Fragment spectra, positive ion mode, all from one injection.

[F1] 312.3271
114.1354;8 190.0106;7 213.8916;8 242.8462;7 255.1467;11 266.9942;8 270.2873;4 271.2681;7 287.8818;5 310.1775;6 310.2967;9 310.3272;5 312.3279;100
Ion formula probably C20H42NO+. This scan alone may not settle the call. Eluted at 8.4 min.

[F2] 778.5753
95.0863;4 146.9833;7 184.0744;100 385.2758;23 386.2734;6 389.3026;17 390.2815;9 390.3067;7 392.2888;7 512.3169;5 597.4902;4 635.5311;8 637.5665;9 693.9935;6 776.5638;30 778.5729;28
Ion formula probably C45H81NO7P+. This scan alone may not settle the call. Eluted at 9.1 min.
Fragment ions: 95.0863 = C7H11+; 184.0744 = C5H15NO4P+; 386.2734 = C24H36NO3+; 512.3169 = C27H47NO6P+; 778.5729 = C45H81NO7P+ precursor

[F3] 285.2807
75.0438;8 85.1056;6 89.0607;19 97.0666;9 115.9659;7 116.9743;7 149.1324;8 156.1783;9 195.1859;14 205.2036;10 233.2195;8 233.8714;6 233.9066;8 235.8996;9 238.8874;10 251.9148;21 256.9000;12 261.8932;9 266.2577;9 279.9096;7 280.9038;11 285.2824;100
Ion formula probably C18H37O2+. This scan alone may not settle the call. Eluted at 8.6 min.

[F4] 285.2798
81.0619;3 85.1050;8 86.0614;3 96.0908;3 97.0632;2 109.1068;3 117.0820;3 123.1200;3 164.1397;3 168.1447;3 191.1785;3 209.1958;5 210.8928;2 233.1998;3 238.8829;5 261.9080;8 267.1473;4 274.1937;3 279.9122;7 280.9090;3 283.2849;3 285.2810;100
Ion formula probably C18H37O2+. Eluted at 8.6 min.

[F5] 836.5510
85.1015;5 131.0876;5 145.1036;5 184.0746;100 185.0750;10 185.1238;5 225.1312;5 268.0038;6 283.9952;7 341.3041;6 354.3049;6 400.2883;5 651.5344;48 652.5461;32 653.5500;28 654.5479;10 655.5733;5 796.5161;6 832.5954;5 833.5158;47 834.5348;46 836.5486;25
Ion C46H79NO10P+, likely [M+H]+ of C46H78NO10P; structure open. Class: Glycerophospholipids. This scan alone may not settle the call. Eluted at 8.9 min.
Fragment ions: 85.1015 = C6H13+; 184.0746 = C5H15NO4P+; 283.9952 = C10H7NO7P+; 341.3041 = C21H41O3+; 400.2883 = C25H38NO3+; 652.5461 = C39H75NO4P+ loss of C7H4O6; 655.5733 = C43H75O4+ loss of C3H4NO6P; 796.5161 = C43H75NO10P+ loss of C3H4; 836.5486 = C46H79NO10P+ precursor

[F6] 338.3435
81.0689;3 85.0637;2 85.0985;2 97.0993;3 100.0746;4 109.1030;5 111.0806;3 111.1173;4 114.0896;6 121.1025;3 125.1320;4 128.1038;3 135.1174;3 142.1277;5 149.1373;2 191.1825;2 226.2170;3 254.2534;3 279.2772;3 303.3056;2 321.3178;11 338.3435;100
Ion C22H44NO+, likely [M+H]+ of C22H43NO; structure open. Eluted at 9.0 min.

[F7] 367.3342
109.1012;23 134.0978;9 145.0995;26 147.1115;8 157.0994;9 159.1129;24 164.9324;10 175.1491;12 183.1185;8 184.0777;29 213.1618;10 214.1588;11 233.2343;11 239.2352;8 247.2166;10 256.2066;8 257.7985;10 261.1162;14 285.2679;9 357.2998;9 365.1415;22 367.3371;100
Ion formula C27H43+; adduct and structure open. This scan alone may not settle the call. Eluted at 7.9 min.

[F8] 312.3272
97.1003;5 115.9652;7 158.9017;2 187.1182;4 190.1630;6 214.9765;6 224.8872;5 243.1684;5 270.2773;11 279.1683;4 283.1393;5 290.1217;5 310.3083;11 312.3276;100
Ion formula probably C20H42NO+. This scan alone may not settle the call. Eluted at 8.3 min.

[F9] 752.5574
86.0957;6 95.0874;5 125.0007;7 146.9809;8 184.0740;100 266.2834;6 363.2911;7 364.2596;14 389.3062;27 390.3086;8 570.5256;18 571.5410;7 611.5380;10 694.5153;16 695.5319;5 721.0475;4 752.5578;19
Ion formula probably C43H79NO7P+. Eluted at 9.0 min.
Fragment ions: 86.0957 = C5H12N+; 125.0007 = C2H6O4P+; 184.0740 = C5H15NO4P+; 266.2834 = C18H36N+; 363.2911 = C23H39O3+; 389.3062 = C25H41O3+; 570.5256 = C38H68NO2+ loss of C5H11O5P; 694.5153 = C40H73NO6P+ loss of C3H6O; 752.5578 = C43H79NO7P+ precursor

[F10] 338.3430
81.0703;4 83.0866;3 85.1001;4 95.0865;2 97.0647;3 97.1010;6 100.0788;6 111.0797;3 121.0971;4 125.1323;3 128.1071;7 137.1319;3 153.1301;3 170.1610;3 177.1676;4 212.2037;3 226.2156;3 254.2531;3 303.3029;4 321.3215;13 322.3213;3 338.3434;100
Ion formula C22H44NO+; adduct and structure open. Eluted at 9.0 min.

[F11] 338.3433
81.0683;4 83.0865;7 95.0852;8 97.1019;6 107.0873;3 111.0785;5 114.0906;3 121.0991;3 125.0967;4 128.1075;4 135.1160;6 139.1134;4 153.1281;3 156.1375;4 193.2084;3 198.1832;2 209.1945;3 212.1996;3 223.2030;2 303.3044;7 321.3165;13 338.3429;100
A weak lead: FA 22:1 amide, C22H43NO, [M+H]+. Eluted at 9.1 min.

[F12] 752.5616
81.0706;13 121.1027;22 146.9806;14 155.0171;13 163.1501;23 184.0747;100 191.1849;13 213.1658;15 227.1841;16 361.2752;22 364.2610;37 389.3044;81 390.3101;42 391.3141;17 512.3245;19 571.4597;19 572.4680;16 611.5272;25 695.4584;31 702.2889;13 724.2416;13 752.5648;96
Ion formula probably C43H79NO7P+. Class: Glycerophospholipids. Eluted at 8.1 min.
Fragment ions: 81.0706 = C6H9+; 121.1027 = C9H13+; 163.1501 = C12H19+; 184.0747 = C5H15NO4P+; 213.1658 = C16H21+; 361.2752 = C23H37O3+; 364.2610 = C18H39NO4P+; 389.3044 = C25H41O3+; 512.3245 = C28H49O6P+•; 572.4680 = C36H62NO4+ loss of C7H17O3P

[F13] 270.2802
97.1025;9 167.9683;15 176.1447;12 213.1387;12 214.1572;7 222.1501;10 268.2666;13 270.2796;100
Ion formula probably C17H36NO+. Eluted at 8.5 min.

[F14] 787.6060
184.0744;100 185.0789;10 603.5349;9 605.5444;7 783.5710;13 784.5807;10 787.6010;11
Ion formula C44H85NO8P+; adduct and structure open. The selected precursor is its M+1 isotope peak. Eluted at 8.3 min.

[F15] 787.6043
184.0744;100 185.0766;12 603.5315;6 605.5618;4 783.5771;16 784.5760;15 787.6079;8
Ion formula C44H85NO8P+; adduct and structure open. Class: Glycerophospholipids. The selected precursor is its M+1 isotope peak. Eluted at 7.9 min.

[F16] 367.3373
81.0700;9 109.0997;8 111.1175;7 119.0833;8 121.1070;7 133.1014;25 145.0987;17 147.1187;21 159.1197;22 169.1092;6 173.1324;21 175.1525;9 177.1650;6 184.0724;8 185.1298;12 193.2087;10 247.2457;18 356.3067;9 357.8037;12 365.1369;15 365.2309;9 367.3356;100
Small ions: 133.1014 C10H13+, 111.1175 C8H15+, 81.0700 C6H9+. Eluted at 7.9 min.

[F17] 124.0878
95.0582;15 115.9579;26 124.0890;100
Ion formula probably C6H10N3+. This scan alone may not settle the call. Eluted at 8.0 min.

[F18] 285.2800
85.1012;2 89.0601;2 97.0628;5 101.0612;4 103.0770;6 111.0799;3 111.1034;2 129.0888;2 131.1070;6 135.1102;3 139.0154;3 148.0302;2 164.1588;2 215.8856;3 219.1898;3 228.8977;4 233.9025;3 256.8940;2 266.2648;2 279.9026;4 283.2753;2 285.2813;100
Ion formula C18H37O2+; adduct and structure open. Eluted at 8.6 min.

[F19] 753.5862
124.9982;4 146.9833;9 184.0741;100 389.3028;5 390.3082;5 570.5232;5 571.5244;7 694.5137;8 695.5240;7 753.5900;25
Ion formula probably C41H83N2NaO6P+. Class: Sphingolipids. Eluted at 9.1 min.
Fragment ions: 124.9982 = C4HN2O3+; 146.9833 = C2H5NaO4P+; 694.5137 = C38H74NNaO6P+ loss of C3H9N; 753.5900 = C41H83N2NaO6P+ precursor

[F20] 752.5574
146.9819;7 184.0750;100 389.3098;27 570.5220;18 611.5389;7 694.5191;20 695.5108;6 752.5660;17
Ion formula probably C43H79NO7P+. Class: Glycerophospholipids. Eluted at 9.0 min.
Fragment ions: 184.0750 = C5H15NO4P+; 611.5389 = C41H71O3+ loss of C2H8NO4P; 694.5191 = C40H73NO6P+ loss of C3H6O; 752.5660 = C43H79NO7P+ precursor

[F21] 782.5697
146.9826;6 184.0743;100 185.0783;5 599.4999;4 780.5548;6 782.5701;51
Ion formula probably C44H81NO8P+. Class: Glycerophospholipids. Eluted at 8.7 min.
Fragment ions: 184.0743 = C5H15NO4P+; 782.5701 = C44H81NO8P+ precursor

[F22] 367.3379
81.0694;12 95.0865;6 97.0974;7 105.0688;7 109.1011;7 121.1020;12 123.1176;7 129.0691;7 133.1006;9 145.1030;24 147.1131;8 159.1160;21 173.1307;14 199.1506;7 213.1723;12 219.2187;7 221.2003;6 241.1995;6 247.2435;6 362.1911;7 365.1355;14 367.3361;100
Ion formula probably C27H43+. Eluted at 7.9 min.

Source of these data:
Source: Mus musculus
Mass spectrometer: maXis
Treatment: poly I:C, no Streptococcus
Material: brain
Project: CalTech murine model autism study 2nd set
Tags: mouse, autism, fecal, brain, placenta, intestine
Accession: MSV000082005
